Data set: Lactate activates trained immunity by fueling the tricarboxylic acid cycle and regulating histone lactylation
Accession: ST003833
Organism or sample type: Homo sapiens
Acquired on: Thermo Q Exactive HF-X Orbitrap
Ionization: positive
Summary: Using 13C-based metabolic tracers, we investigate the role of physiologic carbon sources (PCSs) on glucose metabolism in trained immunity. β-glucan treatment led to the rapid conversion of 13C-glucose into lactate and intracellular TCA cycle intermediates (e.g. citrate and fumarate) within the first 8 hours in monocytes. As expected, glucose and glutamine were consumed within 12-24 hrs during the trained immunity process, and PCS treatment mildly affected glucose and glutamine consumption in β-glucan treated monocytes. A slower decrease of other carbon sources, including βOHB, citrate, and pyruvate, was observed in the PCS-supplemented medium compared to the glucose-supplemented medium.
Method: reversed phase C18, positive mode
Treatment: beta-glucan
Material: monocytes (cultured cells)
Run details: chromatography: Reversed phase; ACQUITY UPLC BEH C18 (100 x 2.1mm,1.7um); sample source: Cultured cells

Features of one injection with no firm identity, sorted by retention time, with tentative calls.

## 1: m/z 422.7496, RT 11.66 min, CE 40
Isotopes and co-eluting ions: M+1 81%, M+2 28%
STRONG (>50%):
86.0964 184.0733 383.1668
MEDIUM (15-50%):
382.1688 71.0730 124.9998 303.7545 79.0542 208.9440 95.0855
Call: Low-mass fragments fit 95.0855 C7H11+, 86.0964 C5H12N+, 79.0542 C6H7+.

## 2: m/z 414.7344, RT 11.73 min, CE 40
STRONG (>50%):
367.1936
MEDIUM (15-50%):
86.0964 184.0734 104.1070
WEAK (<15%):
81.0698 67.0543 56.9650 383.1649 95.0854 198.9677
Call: Low-mass fragments fit 104.1070 C5H14NO+, 95.0854 C7H11+, 86.0964 C5H12N+, 81.0698 C6H9+, 67.0543 C5H7+. Commonly read as 104.1070 (choline), though other structures fit. The spectrum may be mixed.

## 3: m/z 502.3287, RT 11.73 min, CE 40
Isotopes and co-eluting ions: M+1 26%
STRONG (>50%):
502.3288 [C26H49NO6P+ (precursor)]
MEDIUM (15-50%):
86.0964 [C5H12N+]
WEAK (<15%):
163.0155 [C5H8O4P+] 124.9998 [C2H6O4P+] 303.7497 71.0730 184.0735 443.2531 208.9416 67.0543 [C5H7+]
Call: Ion formula probably C26H49NO6P+. Estimated probability 0.87.

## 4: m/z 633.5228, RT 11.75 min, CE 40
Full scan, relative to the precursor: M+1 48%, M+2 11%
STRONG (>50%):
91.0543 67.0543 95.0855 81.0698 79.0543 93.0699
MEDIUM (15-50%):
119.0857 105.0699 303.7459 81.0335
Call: Ranked ion formulas (unconfirmed): C43H69O3+, score 0.73. The first would be C43H68O3 as [M+H]+. If C43H69O3+: fragments: 119.0857 C9H11+, 105.0699 C8H9+, 95.0855 C7H11+, 93.0699 C7H9+, 91.0543 C7H7+, 81.0698 C6H9+, 81.0335 C5H5O+, 79.0543 C6H7+, 67.0543 C5H7+.

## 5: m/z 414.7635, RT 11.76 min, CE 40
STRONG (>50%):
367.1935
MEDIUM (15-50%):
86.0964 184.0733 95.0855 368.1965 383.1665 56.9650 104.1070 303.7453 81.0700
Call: Low-mass fragments fit 104.1070 C5H14NO+, 95.0855 C7H11+, 86.0964 C5H12N+, 81.0700 C6H9+. Commonly read as 104.1070 (choline), though other structures fit. The spectrum may be mixed.

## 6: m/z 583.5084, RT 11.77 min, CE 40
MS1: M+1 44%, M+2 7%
STRONG (>50%):
279.2672 [C19H35O+] 81.0698 [C6H9+] 69.0699 [C5H9+] 95.0854 [C7H11+]
MEDIUM (15-50%):
67.0543 [C5H7+] 91.0541 [C7H7+] 79.0542 [C6H7+] 109.1010 [C8H13+] 208.9412 548.4754
Call: Ion formula probably C39H67O3+.

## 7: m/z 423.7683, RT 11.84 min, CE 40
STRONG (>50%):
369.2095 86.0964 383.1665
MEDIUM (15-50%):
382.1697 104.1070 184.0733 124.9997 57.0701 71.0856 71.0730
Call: Low-mass fragments fit 104.1070 C5H14NO+, 86.0964 C5H12N+, 71.0856 C5H11+, 57.0701 C4H9+. Commonly read as 104.1070 (choline), though other structures fit. The spectrum may be mixed.

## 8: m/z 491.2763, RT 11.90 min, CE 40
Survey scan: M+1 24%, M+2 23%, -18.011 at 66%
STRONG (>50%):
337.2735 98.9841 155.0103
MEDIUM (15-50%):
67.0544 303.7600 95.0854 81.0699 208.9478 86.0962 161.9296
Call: Low-mass fragments fit 95.0854 C7H11+, 86.0962 C5H12N+, 81.0699 C6H9+, 67.0544 C5H7+. Commonly read as 86.0962 (leucine or isoleucine immonium), though other structures fit.

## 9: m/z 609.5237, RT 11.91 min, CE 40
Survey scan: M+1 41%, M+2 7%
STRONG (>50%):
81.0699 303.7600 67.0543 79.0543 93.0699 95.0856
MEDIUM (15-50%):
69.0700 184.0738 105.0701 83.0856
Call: Low-mass fragments fit 105.0701 C8H9+, 95.0856 C7H11+, 93.0699 C7H9+, 83.0856 C6H11+, 81.0699 C6H9+, 79.0543 C6H7+, 69.0700 C5H9+, 67.0543 C5H7+.

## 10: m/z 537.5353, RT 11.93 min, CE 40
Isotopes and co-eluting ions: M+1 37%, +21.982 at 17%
STRONG (>50%):
282.2786 [C18H36NO+]
MEDIUM (15-50%):
281.2948 [C18H37N2+] 299.3048 [C18H39N2O+]
WEAK (<15%):
537.5332 [C34H69N2O2+ (precursor)] 303.7584 106.8799 472.5514 289.8455 72.9755 200.7685
Call: [M+H]+ of C34H68N2O2; probably N-[2-(hexadecanoylamino)ethyl]hexadecanamide, CCCCCCCCCCCCCCCC(=O)NCCNC(=O)CCCCCCCCCCCCCCC or a near isomer. Estimated probability 0.71.
Ranked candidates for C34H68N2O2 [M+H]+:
  0.71 N-[2-(hexadecanoylamino)ethyl]hexadecanamide, CCCCCCCCCCCCCCCC(=O)NCCNC(=O)CCCCCCCCCCCCCCC
  0.04 2-hexyl-N-[2-(2-hexyldecanoylamino)ethyl]decanamide, CCCCCCCCC(CCCCCC)C(=O)NCCNC(=O)C(CCCCCC)CCCCCCCC
  0.25 other

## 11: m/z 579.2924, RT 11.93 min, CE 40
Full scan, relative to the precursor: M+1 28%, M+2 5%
STRONG (>50%):
155.0104 [C3H8O5P+] 262.2526 98.9841 [H4O4P+] 337.2734 [C21H37O3+]
MEDIUM (15-50%):
67.0543 [C5H7+] 263.2362 [C18H31O+] 81.0699 [C6H9+] 208.9484 [C4H2O8P+] 303.7550 95.0855 [C7H11+]
Call: Ion formula probably C27H48O11P+. Estimated probability 0.81.

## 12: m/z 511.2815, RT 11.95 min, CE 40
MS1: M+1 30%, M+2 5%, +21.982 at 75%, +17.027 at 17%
STRONG (>50%):
385.2727 98.9842 [H4O4P+]
MEDIUM (15-50%):
311.2359 [C22H31O+] 127.0153 [C2H8O4P+] 293.2258 [C22H29+] 91.0542 [C7H7+] 303.7490 131.0854 [C10H11+] 201.0526 [C5H14O6P+] 79.0542 [C6H7+]
Call: Ion formula probably C27H44O7P+. Estimated probability 0.65.
Ranked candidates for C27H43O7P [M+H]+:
  0.18 CCC=CCC=CCC=CCC=CCC=CCC=CCCC(=O)OCC(O)COP(=O)(O)OCC (in silico)
  0.82 other

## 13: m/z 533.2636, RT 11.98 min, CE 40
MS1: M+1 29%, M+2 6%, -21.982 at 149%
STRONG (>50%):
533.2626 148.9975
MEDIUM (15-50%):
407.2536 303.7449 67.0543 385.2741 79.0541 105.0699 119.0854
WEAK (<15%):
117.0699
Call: Low-mass fragments fit 119.0854 C9H11+, 117.0699 C9H9+, 105.0699 C8H9+, 79.0541 C6H7+, 67.0543 C5H7+.

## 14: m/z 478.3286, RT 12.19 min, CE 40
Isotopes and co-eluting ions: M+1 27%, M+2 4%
STRONG (>50%):
478.3286 [C24H49NO6P+ (precursor)] 86.0964 [C5H12N+]
MEDIUM (15-50%):
163.0155 [C5H8O4P+] 124.9998 [C2H6O4P+] 71.0730
WEAK (<15%):
184.0735 419.2544 [C21H40O6P+ (C3H9N lost)] 98.9841 [H4O4P+] 57.0702 [C4H9+] 71.0856 [C5H11+]
Call: Probably LPC 16:0, C24H50NO7P, as [M+H-H2O]+. Estimated probability 0.80.

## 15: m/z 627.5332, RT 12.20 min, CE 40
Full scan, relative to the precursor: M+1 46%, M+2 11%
STRONG (>50%):
341.3044 [C21H41O3+] 627.5334 [C41H71O4+ (precursor)] 91.0542 [C7H7+]
MEDIUM (15-50%):
67.0543 [C5H7+] 95.0855 [C7H11+] 81.0699 [C6H9+] 79.0542 [C6H7+] 57.0701 [C4H9+] 105.0700 [C8H9+] 71.0856 [C5H11+]
Call: Ion formula probably C41H71O4+. Estimated probability 0.51.

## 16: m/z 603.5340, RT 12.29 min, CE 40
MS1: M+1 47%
STRONG (>50%):
603.5344 [C39H71O4+ (precursor)]
MEDIUM (15-50%):
95.0855 [C7H11+] 81.0699 [C6H9+] 67.0544 [C5H7+] 208.9448 303.7504 71.0855 [C5H11+]
WEAK (<15%):
57.0701 [C4H9+] 123.1167 [C9H15+] 93.0698 [C7H9+]
Call: Ion formula probably C39H71O4+.

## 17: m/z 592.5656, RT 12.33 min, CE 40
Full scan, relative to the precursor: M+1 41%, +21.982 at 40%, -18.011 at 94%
STRONG (>50%):
262.2525 [C18H32N+]
WEAK (<15%):
82.0652 [C5H8N+] 574.5540 [C38H72NO2+ (H2O lost)] 280.2634 [C18H34NO+] 250.2525 [C17H32N+] 303.7577 67.0544 81.0699 96.0809 55.0546
Call: A weak lead: Cer 38:2;O2, C38H73NO3, [M+H]+. Estimated probability 0.62.

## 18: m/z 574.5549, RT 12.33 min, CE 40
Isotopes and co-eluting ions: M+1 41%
STRONG (>50%):
262.2524 [C18H32N+]
WEAK (<15%):
82.0651 [C5H8N+] 280.2634 [C18H34NO+] 250.2522 [C17H32N+] 574.5538 [C38H72NO2+ (precursor)] 95.0857 303.7614 67.0544 79.0543 81.0699
Call: Probably Cer 38:2;O2, C38H73NO3, as [M+H-H2O]+. Estimated probability 0.71.

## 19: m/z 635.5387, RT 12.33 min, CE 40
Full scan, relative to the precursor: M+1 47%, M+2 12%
STRONG (>50%):
307.2990 [C21H39O+] 67.0543 [C5H7+] 79.0542 [C6H7+] 81.0699 [C6H9+]
MEDIUM (15-50%):
95.0855 [C7H11+] 69.0700 [C5H9+] 91.0543 [C7H7+] 93.0700 [C7H9+] 121.1013 [C9H13+] 97.0648 [C6H9O+]
Call: Ion formula probably C43H71O3+.

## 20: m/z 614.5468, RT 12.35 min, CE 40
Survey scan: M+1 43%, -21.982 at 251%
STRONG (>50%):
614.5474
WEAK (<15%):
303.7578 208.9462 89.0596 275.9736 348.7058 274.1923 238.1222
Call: Composition C38H73NNaO3+; not identified further. This ion alone may not settle the call.

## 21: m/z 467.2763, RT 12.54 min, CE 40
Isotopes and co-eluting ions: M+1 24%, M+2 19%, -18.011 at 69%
STRONG (>50%):
313.2731 [C19H37O3+]
MEDIUM (15-50%):
155.0104 [C3H8O5P+] 98.9841 [H4O4P+] 449.2657 [C22H42O7P+ (H2O lost)]
WEAK (<15%):
71.0856 [C5H11+] 57.0701 [C4H9+] 95.0855 [C7H11+] 85.1012 [C6H13+] 303.7582 239.2360 [C16H31O+]
Call: Ion formula probably C22H44O8P+. Estimated probability 0.68.

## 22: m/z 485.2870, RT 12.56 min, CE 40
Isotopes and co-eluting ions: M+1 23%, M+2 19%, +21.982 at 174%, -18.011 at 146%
STRONG (>50%):
313.2733 [C19H37O3+]
WEAK (<15%):
155.0106 [C3H8O5P+] 98.9842 [H4O4P+] 57.0702 [C4H9+] 95.0855 [C7H11+] 303.7538 449.2653 [C22H42O7P+ (2 H2O lost)] 71.0856 [C5H11+] 148.9974 85.1012 [C6H13+]
Call: A weak lead: LPG 16:0, C22H45O9P, [M+H]+. Estimated probability 0.68.

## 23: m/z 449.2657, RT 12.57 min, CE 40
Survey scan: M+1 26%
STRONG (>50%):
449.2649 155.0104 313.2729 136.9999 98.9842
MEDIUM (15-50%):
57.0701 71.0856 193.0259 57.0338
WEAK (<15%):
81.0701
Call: Ranked ion formulas (unconfirmed): C22H42O7P+, score 0.55. The first would be C22H41O7P as [M+H]+. If C22H42O7P+: fragments: 313.2729 C19H37O3+, 193.0259 C6H10O5P+, 155.0104 C3H8O5P+, 136.9999 C3H6O4P+, 98.9842 H4O4P+, 81.0701 C6H9+, 71.0856 C5H11+, 57.0701 C4H9+, 57.0338 C3H5O+.

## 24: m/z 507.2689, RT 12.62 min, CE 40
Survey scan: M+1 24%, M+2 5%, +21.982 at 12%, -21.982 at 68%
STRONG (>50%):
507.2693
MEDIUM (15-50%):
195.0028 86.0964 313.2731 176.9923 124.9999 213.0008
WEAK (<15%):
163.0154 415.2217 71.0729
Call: Low-mass fragments fit 86.0964 C5H12N+.

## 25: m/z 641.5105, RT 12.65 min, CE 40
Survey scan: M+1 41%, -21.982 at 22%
STRONG (>50%):
641.5104 [C39H70NaO5+ (precursor)]
WEAK (<15%):
303.7465 359.2552 [C21H36NaO3+] 81.0698 [C6H9+] 95.0853 [C7H11+] 339.2897 [C21H39O3+] 337.2736 [C21H37O3+] 57.0700 [C4H9+] 165.0029 83.0857 [C6H11+]
Call: Composition C39H70NaO5+; not identified further. This ion alone may not settle the call. Estimated probability 0.98.

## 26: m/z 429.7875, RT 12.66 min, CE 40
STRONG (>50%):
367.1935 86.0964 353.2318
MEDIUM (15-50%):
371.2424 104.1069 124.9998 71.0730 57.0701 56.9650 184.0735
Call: Reads as multiply charged ion. This ion alone may not settle the call. Estimated probability 0.90. The spectrum may be mixed.

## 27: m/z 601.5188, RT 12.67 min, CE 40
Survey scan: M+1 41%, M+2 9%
STRONG (>50%):
601.5180 [C39H69O4+ (precursor)]
MEDIUM (15-50%):
95.0855 [C7H11+] 81.0699 [C6H9+] 67.0543 [C5H7+] 109.1011 [C8H13+] 69.0699 [C5H9+]
WEAK (<15%):
79.0543 [C6H7+] 93.0699 [C7H9+] 121.1013 [C9H13+] 83.0856 [C6H11+]
Call: Likely formula C39H70O5 ([M+H-H2O]+, ion C39H69O4+). Estimated probability 0.90.

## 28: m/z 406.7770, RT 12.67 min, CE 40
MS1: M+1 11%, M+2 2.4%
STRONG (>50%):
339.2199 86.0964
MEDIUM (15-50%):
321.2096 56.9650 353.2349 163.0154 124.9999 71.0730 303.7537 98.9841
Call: Low-mass fragments fit 86.0964 C5H12N+.

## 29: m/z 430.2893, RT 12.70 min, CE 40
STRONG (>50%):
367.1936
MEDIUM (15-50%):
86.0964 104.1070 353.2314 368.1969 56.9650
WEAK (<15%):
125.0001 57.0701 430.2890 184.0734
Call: Low-mass fragments fit 104.1070 C5H14NO+, 86.0964 C5H12N+, 57.0701 C4H9+. Commonly read as 104.1070 (choline), though other structures fit. The spectrum may be mixed.

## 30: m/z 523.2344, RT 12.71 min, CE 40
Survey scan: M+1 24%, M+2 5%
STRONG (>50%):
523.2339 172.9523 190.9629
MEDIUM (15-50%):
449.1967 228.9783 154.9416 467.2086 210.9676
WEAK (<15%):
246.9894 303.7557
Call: Ranked ion formulas (unconfirmed): C25H42NaO6P2+, score 0.09.
